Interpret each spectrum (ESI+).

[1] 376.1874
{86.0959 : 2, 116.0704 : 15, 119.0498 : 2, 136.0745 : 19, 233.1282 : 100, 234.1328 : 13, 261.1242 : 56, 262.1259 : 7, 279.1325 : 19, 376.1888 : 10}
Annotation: Likely Pro-Tyr-Pro, O=C(NC(Cc1ccc(O)cc1)C(=O)N1CCCC1C(=O)O)C1CCCN1 or a close isomer (C19H25N3O5, [M+H]+). Estimated probability 0.74. tR 1.2 min.
Annotated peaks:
116.0704 C5H10NO2+
136.0745 C8H10NO+
233.1282 C13H17N2O2+
261.1242 C14H17N2O3+
279.1325 C14H19N2O4+
376.1888 C19H26N3O5+ precursor
Possible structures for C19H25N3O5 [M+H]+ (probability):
Pro-Tyr-Pro, O=C(NC(Cc1ccc(O)cc1)C(=O)N1CCCC1C(=O)O)C1CCCN1: 0.74
not listed: 0.26

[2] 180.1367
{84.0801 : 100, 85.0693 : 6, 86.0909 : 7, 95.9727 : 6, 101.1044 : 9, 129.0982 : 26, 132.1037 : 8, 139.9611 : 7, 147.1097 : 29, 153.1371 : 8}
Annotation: Best ion formula, uncertain: C11H18NO+. This scan alone may not settle the call. Estimated probability 0.76. tR 1.2 min.
Annotated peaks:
84.0801 C5H10N+

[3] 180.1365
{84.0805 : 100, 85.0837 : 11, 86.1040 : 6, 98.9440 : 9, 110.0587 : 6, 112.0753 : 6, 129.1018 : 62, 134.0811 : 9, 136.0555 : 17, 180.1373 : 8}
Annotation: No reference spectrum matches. No formula scored well. Fragments with one fitting formula: 84.0805 C5H10N+. Commonly read as 84.0805 (lysine or pipecolate immonium), though other structures fit. tR 1.2 min.

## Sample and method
Organism listed for the study: Homo sapiens
MS platform: maXis
Material: culture supernatant
Strain: Staphylococcus epidermidis W23144
Method: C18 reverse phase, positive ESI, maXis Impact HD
Extract: SPE, 100% methanol elution
Setting: aerobic
Medium: brain heart infusion broth
Project: HMP cultures full set
Keywords: bacteria, cultures, gut
Accession: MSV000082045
